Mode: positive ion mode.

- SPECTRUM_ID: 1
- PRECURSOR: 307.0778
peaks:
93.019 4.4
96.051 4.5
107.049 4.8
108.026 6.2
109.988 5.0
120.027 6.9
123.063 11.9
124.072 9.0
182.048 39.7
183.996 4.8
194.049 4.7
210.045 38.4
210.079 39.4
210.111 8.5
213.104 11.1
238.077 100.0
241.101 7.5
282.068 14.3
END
Formula candidates: C11H19N2O4S2+ (78% of fragment height). Elutes at 196 s.

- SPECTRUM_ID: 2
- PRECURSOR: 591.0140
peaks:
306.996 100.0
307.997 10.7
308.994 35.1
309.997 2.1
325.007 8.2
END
Composition C20H18Cl2N8NaO4S2+; not identified further. This scan alone may not settle the call. Elutes at 221 s.
Possible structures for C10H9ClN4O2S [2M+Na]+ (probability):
- Sulfachloropyridazine, Nc1ccc(S(=O)(=O)Nc2ccc(Cl)nn2)cc1: 0.30
- Sulfaclozine, Nc1ccc(S(=O)(=O)Nc2cncc(Cl)n2)cc1: 0.14
- other: 0.56

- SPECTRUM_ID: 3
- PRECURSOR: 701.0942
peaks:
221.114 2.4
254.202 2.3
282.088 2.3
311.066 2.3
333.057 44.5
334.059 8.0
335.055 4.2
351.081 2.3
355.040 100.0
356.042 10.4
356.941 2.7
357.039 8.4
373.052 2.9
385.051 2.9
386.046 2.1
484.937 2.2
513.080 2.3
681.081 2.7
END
Formula candidates: C29H26NaO19+ (91% of fragment height). Elutes at 263 s.

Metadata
MS platform: maXis
Preparation in this study: Sputum thawed, extracted with ethyl acetate/methanol or ethanol, diluted in methanol with ampicillin standard; UPLC Kinetex C18 column, 0.1% formic acid water/acetonitrile gradient, Bruker maXis impact qTOF.
Study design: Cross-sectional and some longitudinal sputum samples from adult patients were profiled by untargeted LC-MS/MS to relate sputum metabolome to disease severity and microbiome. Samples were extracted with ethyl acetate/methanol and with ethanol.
Run type: pooled QC
Method: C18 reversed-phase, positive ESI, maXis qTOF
Study: Cross Sectional CF Sputum Samples
Keywords: cystic fibrosis, sputum
